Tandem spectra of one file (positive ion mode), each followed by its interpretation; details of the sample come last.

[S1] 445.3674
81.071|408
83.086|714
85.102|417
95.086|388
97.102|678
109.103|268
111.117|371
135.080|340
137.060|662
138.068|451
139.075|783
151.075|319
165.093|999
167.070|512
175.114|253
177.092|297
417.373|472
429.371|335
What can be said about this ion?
Ion formula probably C29H49O3+. This scan alone may not settle the call. (p = 0.76). Eluted at 7.2 min.

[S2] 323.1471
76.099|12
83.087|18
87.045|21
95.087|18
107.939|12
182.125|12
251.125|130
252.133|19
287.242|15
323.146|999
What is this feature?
Ion formula probably C15H24NaO6+. This scan alone may not settle the call. (p = 0.72). Eluted at 7.1 min.
Structure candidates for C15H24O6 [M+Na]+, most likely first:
- 2-[2-(2-prop-2-enoyloxypropoxy)propoxy]propyl prop-2-enoate, C=CC(=O)OCC(C)OCC(C)OCC(C)OC(=O)C=C (0.11)
- 3-[3-(3-prop-2-enoyloxypropoxy)propoxy]propyl prop-2-enoate, C=CC(=O)OCCCOCCCOCCCOC(=O)C=C (0.03)
- C=CC(=O)OCCOC(=O)CCCCCCCCC(=O)O (in silico) (0.03)
- 8-oxo-8-(4-prop-2-enoyloxybutoxy)octanoic acid, C=CC(=O)OCCCCOC(=O)CCCCCCC(=O)O (0.03)
- other (0.80)

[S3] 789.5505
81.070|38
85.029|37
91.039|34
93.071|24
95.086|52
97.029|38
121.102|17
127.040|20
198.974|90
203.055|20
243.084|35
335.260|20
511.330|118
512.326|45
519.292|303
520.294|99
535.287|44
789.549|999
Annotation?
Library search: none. No confident formula. Fragments with one fitting formula: 97.029 C5H5O2+, 95.086 C7H11+, 91.039 C3H7O3+, 85.029 C4H5O2+, 81.070 C6H9+. Eluted at 7.1 min.

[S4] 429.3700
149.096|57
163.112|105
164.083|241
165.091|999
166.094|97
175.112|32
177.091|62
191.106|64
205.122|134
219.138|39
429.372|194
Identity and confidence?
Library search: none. Tentative formulas, best first: C24H49N2O4+ (86% of fragment height). Fragments with one fitting formula: 149.096 C10H13O+. Eluted at 7.2 min.

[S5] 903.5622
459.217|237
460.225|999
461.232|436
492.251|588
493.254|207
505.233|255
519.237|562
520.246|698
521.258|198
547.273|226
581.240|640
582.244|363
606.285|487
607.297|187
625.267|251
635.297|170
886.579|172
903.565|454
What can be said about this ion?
Ion C55H75N4O7+, likely [M+H]+ of C55H74N4O7; structure open. Class: Tetrapyrroles and derivatives. This scan alone may not settle the call. (p = 0.84). Eluted at 7.1 min.
Structure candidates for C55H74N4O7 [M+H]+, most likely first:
- C=Cc1c(C)c2cc3nc(c4c5nc(cc6[nH]c(cc1[nH]2)c(C)c6CC)C(C)=C5C(=O)OC4(O)C(=O)OC)C(CCC(=O)OCC=C(C)CCCC(C)CCCC(C)CCCC(C)C)C3C (0.15)
- C=Cc1c(C)c2cc3nc(c4c5nc(cc6[nH]c(cc1[nH]2)c(C)c6CC)C(C)=C5C1(O)OOC41C(=O)OC)C(CCC(=O)OCC=C(C)CCCC(C)CCCC(C)CCCC(C)C)C3C (0.03)
- other (0.82)

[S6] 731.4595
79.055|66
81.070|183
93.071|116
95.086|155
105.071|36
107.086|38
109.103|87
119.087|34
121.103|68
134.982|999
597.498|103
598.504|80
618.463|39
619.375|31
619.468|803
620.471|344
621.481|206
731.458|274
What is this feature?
Ion C40H69NaO8P+, likely [M+Na]+ of C40H69O8P; structure open. This scan alone may not settle the call. (p = 0.72). Eluted at 7.1 min.
Structure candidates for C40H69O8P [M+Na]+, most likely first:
- CCC=CCC=CCC=CCCCCCCCC(=O)OC(COC(=O)CCCCCCCC=CCC=CCCCCC)COP(=O)(O)OC (0.30)
- CCC=CCC=CCC=CCCCCCCCCCC(=O)OC(COC(=O)CCCCCCCC=CCC=CCCC)COP(=O)(O)OC (0.08)
- CCC=CCC=CCC=CCC=CCCCCCCCCC(=O)OC(COC(=O)CCCCCCCC=CCCCC)COP(=O)(O)OC (0.04)
- CCC=CCC=CCC=CCCCCCC(=O)OC(COC(=O)CCCCCCCCCC=CCC=CCCCCC)COP(=O)(O)OC (0.04)
- other (0.54)

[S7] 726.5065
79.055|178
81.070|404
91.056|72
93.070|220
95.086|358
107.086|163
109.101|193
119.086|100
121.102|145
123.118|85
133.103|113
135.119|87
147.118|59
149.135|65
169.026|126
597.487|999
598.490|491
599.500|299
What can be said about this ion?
Fragments: 95.086 C7H11+, 93.070 C7H9+, 81.070 C6H9+. The ion is C40H73NO8P+. Class: Glycerophospholipids. (p = 0.98). Eluted at 7.1 min.

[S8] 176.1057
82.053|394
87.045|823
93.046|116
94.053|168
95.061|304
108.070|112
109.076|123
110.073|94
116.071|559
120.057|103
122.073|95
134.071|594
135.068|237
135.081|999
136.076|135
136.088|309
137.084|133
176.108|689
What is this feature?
Ion formula probably C11H14NO+. Eluted at 7.1 min.

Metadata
Sample origin: Zea mays
Acquired on: Q-Exactive
Health: healthy
Method: Q-Exactive LC-MS/MS
Title: 3D-Maize I
